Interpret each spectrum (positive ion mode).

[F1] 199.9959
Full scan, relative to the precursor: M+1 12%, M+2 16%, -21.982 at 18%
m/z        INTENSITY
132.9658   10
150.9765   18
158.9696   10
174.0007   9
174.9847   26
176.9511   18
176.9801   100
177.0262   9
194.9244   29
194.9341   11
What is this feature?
Reads as inorganic or metal-containing ion. RT = 1380 s Energy setting: 35.

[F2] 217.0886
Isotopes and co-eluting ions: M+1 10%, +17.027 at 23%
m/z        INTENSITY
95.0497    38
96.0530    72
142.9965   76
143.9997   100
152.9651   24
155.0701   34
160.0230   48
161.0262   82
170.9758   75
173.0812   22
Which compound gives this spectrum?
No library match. No formula scored well. Mass differences fit C4H8 to 161.0262. By mass alone: 95.0497 C6H7O+. RT = 1382 s Energy setting: 35.

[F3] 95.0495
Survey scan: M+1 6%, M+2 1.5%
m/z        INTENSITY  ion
53.0394    3          C4H5+ loss of C2H2O
65.0393    1          C5H5+ loss of CH2O
67.0549    3          C5H7+ loss of CO
72.0285    2
77.0392    1          C6H5+ loss of H2O
77.9925    1
81.0340    1          C5H5O+ loss of CH2
95.0496    100        C6H7O+ (precursor)
Best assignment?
Best ion formula, uncertain: C6H7O+. RT = 1388 s Energy setting: 35.

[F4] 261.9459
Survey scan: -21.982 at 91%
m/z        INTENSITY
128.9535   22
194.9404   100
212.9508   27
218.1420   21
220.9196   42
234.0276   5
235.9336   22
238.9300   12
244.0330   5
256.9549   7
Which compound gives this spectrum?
Reads as inorganic or metal-containing ion. RT = 1382 s Energy setting: 35.

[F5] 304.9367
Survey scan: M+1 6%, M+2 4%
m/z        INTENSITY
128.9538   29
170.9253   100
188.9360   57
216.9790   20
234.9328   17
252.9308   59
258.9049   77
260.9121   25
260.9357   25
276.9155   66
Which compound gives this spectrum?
Reads as inorganic or metal-containing ion. RT = 1382 s Energy setting: 35.

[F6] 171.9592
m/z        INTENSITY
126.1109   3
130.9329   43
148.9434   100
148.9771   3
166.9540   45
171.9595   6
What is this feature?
Reads as inorganic or metal-containing ion. RT = 1384 s Energy setting: 35.

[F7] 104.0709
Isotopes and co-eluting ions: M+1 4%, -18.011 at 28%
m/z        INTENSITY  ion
57.0343    16         C3H5O+ loss of CH5NO
58.0659    100        C3H8N+ loss of CH2O2
62.0607    12         C2H8NO+ loss of C2H2O
62.9298    10
65.0607    11
86.0605    71         C4H8NO+ loss of H2O
104.0711   83         C4H10NO2+ (precursor)
Best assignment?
[M+H]+ of C4H9NO2; a weak lead is 3-aminoisobutanoic acid, CC(CN)C(=O)O or something close to it. RT = 1388 s Energy setting: 35.
Candidates for C4H9NO2 [M+H]+, with the chance of each: 3-aminoisobutanoic acid, CC(CN)C(=O)O (35%); none of these (65%)

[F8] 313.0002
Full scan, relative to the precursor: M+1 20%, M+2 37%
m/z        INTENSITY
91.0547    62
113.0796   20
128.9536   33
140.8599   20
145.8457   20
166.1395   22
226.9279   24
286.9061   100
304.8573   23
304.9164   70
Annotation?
Reads as inorganic or metal-containing ion. This scan alone may not settle the call. RT = 1384 s Energy setting: 35.

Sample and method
Mass spectrometer: Q Exactive
Method: HILIC positive mode DDA
Run type: blank
Project: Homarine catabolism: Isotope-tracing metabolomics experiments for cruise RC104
